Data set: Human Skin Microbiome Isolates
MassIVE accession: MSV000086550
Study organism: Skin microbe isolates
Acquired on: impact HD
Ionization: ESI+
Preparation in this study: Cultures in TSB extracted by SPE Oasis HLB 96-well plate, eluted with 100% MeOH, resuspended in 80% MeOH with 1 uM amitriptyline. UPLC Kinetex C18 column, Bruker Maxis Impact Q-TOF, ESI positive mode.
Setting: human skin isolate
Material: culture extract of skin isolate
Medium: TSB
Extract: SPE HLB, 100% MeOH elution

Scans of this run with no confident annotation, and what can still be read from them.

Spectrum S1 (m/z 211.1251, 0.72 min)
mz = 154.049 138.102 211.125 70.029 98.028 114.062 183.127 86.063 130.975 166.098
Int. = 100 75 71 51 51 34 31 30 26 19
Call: Unknown.

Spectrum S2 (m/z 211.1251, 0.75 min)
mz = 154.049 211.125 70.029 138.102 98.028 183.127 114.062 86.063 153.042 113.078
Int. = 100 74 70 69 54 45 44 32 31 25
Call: Unassigned.

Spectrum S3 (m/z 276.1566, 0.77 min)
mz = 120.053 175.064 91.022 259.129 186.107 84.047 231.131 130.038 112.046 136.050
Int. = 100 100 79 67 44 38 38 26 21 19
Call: Neutral losses: NH3 to 259.129.

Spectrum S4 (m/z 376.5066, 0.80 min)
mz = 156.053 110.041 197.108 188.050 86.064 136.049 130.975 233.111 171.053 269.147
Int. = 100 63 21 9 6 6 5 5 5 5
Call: Likely inorganic or metal-containing ion. This scan alone may not settle the call.

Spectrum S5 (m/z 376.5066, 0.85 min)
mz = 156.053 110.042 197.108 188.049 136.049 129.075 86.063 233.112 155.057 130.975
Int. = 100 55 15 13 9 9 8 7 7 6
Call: Likely inorganic or metal-containing ion. This scan alone may not settle the call.

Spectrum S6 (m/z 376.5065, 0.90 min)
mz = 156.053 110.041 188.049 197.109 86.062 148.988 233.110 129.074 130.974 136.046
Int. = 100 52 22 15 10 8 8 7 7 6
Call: Likely inorganic or metal-containing ion. This scan alone may not settle the call.

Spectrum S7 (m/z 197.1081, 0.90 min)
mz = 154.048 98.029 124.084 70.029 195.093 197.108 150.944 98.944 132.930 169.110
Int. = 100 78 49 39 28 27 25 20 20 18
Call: Not annotated.

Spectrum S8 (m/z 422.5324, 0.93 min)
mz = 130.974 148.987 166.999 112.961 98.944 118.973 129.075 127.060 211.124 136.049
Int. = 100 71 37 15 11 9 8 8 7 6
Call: Likely inorganic or metal-containing ion.

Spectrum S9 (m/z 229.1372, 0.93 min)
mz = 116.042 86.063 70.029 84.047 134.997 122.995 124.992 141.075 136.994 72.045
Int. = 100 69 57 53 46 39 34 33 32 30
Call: Small ions: 72.045 C3H6NO+, 70.029 C3H4NO+.

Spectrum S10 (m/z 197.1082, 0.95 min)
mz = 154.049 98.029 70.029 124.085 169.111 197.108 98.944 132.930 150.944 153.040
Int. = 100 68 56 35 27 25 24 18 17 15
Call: Not annotated.

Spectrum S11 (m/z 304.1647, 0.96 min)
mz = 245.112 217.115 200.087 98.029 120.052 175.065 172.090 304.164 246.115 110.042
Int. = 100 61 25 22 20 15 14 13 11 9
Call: Probably not a sample metabolite as such: magnesium adduct ion, MgC14H29O3Cl+.

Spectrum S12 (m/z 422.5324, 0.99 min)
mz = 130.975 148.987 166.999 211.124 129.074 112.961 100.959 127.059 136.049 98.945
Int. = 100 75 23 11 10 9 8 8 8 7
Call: Likely inorganic or metal-containing ion.

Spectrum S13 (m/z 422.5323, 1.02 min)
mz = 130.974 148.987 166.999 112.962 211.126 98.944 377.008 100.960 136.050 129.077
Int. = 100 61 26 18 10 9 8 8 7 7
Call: Likely inorganic or metal-containing ion.

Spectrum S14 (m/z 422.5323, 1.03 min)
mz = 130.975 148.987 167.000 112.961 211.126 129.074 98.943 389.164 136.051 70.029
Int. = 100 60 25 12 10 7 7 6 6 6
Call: Likely inorganic or metal-containing ion.

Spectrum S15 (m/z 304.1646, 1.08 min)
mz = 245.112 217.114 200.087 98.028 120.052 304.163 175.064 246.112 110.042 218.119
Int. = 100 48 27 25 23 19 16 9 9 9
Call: Probably not a sample metabolite as such: magnesium adduct ion, MgC14H29O3Cl+.

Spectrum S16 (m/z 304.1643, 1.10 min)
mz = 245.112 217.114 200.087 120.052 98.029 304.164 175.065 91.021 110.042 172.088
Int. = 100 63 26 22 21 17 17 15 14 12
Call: Probably not a sample metabolite as such: magnesium adduct ion, MgC14H29O3Cl+.

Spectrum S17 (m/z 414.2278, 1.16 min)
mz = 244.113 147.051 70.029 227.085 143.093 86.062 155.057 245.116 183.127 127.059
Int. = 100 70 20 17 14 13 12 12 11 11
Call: Probably not a sample metabolite as such: magnesium adduct ion, MgC18H36N3O4S+.

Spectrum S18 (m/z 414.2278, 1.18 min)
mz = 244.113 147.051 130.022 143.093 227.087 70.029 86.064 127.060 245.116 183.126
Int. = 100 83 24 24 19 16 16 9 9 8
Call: Probably not a sample metabolite as such: magnesium adduct ion, MgC18H36N3O4S+.

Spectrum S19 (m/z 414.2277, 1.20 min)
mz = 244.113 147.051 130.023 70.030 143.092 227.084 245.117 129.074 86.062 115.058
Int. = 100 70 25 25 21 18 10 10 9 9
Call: Probably not a sample metabolite as such: magnesium adduct ion, MgC18H36N3O4S+.

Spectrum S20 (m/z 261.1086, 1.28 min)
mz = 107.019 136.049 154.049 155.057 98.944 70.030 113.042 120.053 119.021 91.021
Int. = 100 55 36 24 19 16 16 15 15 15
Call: No confident match or formula.

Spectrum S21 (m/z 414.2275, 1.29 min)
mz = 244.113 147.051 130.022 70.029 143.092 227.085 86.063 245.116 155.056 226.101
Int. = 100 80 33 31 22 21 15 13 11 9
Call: Probably not a sample metabolite as such: magnesium adduct ion, MgC18H36N3O4S+.

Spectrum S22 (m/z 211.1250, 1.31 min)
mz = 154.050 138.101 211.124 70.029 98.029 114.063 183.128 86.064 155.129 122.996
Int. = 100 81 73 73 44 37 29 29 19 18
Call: Unassigned.

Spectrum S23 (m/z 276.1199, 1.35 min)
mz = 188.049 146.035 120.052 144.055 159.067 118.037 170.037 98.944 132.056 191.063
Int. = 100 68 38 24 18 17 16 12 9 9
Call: No confident match or formula.

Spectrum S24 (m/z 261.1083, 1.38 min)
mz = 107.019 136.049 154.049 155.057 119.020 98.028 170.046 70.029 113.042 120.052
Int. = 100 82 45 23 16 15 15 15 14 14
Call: Neutral losses: C3H9NO2 to 170.046. Small ions: 154.049 C7H8NO3+.

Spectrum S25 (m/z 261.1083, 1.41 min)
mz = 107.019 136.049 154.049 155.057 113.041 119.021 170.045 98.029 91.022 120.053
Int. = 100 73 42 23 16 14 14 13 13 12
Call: Neutral losses: C3H9NO2 to 170.045. Small ions: 170.045 C7H8NO4+.

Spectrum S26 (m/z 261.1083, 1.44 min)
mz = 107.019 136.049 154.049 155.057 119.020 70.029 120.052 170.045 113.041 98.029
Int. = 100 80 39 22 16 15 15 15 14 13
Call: Neutral losses: C3H9NO2 to 170.045. Small ions: 70.029 C3H4NO+.

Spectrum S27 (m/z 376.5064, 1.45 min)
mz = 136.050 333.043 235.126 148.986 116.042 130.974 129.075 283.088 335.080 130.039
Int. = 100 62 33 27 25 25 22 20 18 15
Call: Likely inorganic or metal-containing ion. This scan alone may not settle the call.

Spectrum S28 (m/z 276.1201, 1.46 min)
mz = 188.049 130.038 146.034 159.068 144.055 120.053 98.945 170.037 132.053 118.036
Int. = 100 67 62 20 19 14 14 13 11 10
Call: Small ions: 144.055 C8H6N3+.

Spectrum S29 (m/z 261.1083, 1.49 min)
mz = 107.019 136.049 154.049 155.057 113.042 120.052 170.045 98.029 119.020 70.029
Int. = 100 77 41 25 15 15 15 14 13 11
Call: Neutral losses: C3H9NO2 to 170.045. Small ions: 170.045 C7H8NO4+.

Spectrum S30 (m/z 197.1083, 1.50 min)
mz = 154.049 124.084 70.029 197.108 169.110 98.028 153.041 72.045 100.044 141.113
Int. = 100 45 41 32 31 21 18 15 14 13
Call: No annotation.
